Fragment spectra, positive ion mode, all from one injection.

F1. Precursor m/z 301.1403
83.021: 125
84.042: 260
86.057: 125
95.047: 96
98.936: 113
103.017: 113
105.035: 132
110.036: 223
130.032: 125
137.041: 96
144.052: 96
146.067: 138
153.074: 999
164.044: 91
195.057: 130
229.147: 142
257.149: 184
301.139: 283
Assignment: Losses from the precursor: CO2 to 257.149. No formula scored well. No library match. Retention 231 s.

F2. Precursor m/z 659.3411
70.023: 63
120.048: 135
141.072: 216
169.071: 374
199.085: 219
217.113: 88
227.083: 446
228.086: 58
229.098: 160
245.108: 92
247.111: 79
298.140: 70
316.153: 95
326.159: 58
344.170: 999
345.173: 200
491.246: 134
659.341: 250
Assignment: Tentative composition C32H47N6O9+. The call may need more than this one scan. Estimated probability 0.71. Retention 177 s.
Peak assignments: 169.071 = C5H13O6+; 229.098 = C13H13N2O2+; 298.140 = C13H20N3O5+; 326.159 = C16H24NO6+; 491.246 = C19H35N6O9+ (C13H12 lost); 659.341 = C32H47N6O9+ precursor
Chance of each structure for C32H46N6O9 [M+H]+: 15% CC(N)C(=O)N1CCCC1C(=O)NC(Cc1ccccc1)C(=O)N1CCCC1C(=O)NC(CCC(=O)O)C(=O)NC(C(=O)O)C(C)C (in silico); 85% none of these

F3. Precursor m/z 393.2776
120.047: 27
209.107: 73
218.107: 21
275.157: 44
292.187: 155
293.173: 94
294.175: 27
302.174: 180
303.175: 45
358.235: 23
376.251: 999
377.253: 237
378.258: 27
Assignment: Losses from the precursor: NH3 to 376.251. Tentative formulas, best first: C19H41N2O4S+ (47% of fragment height). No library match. Retention 264 s.

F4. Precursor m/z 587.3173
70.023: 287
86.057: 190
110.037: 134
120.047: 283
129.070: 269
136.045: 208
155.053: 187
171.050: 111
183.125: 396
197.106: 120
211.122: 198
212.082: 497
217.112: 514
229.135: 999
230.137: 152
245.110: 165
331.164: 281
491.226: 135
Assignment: No formula scored well. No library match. Retention 187 s.

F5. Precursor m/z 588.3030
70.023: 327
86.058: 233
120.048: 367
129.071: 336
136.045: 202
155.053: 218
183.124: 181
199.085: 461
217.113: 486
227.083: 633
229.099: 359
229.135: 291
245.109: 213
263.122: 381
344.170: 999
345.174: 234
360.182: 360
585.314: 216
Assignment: No formula scored well. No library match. Retention 177 s.

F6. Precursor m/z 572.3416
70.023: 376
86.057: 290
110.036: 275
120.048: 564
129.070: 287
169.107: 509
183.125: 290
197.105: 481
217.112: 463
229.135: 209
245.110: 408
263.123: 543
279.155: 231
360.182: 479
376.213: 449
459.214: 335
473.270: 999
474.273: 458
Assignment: No formula scored well. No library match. Retention 197 s.

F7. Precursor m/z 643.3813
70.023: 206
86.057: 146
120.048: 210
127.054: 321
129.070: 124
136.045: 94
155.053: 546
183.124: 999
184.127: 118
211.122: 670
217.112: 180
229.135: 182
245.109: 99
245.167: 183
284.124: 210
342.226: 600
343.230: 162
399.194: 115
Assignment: By mass alone: 127.054 C10H7+. No formula scored well. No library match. Retention 206 s.

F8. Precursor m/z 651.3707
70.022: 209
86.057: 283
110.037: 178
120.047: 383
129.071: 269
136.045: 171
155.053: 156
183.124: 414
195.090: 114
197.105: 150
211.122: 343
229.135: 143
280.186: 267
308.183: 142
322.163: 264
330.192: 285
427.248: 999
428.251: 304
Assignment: No formula scored well. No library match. Retention 189 s.

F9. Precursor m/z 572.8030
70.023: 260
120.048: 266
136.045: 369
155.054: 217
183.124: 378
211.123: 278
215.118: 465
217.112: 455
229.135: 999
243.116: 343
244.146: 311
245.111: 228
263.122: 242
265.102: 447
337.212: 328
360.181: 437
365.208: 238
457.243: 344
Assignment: No formula scored well. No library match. Retention 181 s.

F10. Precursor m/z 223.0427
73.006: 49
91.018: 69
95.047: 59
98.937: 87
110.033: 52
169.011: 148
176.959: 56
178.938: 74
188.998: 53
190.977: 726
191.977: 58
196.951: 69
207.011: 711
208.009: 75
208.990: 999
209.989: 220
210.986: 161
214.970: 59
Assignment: Reads as inorganic or metal-containing ion. A better scan would help confirm this. Estimated probability 0.76. Retention 241 s.

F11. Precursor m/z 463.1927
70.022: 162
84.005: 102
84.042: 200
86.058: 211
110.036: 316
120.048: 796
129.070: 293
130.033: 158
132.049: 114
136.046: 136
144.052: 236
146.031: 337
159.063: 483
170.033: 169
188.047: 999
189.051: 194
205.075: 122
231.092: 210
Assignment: No formula scored well. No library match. Retention 202 s.

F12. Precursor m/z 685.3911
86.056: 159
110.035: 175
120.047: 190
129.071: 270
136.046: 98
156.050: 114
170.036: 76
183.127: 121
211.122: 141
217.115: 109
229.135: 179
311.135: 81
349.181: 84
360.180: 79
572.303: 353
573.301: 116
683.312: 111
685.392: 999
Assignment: No formula scored well. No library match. Retention 222 s.

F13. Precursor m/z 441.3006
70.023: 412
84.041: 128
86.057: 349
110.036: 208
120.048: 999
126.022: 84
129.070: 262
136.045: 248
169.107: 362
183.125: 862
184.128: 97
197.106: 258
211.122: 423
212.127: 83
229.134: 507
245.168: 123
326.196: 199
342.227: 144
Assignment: No formula scored well. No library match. Retention 183 s.

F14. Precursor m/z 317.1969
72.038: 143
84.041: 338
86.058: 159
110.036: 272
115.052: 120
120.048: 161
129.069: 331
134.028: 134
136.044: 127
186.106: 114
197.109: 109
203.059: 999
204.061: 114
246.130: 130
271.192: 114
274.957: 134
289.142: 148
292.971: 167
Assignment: Losses from the precursor: CH2O2 to 271.192. No formula scored well. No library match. Retention 225 s.

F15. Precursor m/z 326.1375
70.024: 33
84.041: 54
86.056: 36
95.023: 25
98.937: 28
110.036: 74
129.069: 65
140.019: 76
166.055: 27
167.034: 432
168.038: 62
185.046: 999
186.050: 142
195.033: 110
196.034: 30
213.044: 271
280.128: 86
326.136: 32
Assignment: Tentative composition C19H20NO4+. A better scan would help confirm this. Estimated probability 0.69. Retention 242 s.
Peak assignments: 167.034 = C8H7O4+ (C11H13N lost); 185.046 = C11H7NO2+•; 326.136 = C19H20NO4+ precursor

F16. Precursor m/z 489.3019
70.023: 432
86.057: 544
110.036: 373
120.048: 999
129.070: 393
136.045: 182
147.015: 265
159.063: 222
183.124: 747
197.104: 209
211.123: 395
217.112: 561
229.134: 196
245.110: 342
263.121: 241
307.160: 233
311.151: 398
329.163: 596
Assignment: No formula scored well. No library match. Retention 201 s.

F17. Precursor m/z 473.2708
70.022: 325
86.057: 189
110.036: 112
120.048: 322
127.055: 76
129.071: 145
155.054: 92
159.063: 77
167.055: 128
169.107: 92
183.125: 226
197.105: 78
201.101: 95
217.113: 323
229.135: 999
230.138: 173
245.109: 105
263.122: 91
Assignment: By mass alone: 127.055 C10H7+. No formula scored well. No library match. Retention 184 s.

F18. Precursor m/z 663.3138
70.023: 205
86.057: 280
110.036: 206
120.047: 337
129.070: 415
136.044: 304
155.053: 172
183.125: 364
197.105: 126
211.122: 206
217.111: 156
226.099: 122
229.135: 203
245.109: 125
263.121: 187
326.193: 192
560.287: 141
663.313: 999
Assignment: No formula scored well. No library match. Retention 194 s.

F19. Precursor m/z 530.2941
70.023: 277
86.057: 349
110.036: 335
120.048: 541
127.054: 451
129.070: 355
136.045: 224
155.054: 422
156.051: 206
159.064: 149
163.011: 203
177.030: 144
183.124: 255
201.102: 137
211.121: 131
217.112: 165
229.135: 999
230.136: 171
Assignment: By mass alone: 127.054 C10H7+. No formula scored well. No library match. Retention 192 s.

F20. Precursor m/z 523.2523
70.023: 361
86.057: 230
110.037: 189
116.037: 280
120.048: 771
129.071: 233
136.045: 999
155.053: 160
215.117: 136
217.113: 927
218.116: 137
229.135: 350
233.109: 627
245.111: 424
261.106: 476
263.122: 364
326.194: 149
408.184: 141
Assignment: No formula scored well. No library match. Retention 178 s.

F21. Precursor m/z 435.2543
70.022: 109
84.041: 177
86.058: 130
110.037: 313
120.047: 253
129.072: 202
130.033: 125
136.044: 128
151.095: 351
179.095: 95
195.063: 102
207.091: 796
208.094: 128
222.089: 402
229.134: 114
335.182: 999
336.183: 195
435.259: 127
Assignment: No formula scored well. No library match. Retention 223 s.

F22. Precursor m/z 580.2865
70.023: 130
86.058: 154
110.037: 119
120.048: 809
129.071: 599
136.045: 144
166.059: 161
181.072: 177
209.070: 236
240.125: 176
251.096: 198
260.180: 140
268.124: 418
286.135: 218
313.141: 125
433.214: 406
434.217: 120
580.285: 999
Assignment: No formula scored well. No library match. Retention 181 s.

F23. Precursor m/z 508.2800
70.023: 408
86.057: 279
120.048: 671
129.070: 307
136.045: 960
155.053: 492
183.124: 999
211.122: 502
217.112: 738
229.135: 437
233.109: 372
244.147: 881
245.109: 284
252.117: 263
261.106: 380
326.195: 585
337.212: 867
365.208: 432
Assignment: No formula scored well. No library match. Retention 181 s.

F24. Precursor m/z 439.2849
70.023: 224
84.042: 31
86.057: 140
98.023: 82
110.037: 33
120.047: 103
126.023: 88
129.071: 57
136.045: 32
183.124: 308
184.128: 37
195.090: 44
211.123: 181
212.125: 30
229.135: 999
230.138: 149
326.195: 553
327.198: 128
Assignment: By mass alone: 98.023 C4H4NO2+. No formula scored well. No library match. Retention 174 s.

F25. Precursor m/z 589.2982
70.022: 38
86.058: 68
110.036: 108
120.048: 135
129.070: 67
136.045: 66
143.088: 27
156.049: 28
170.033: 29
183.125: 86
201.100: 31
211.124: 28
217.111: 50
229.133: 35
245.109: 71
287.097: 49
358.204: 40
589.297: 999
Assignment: No formula scored well. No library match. Retention 218 s.

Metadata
Organism: Paenibacillus
Mass spectrometer: impact HD
Time: 96 h
Medium: Nutrient Broth
Treatment: coffee extract
Material: bacterial culture extract
Title: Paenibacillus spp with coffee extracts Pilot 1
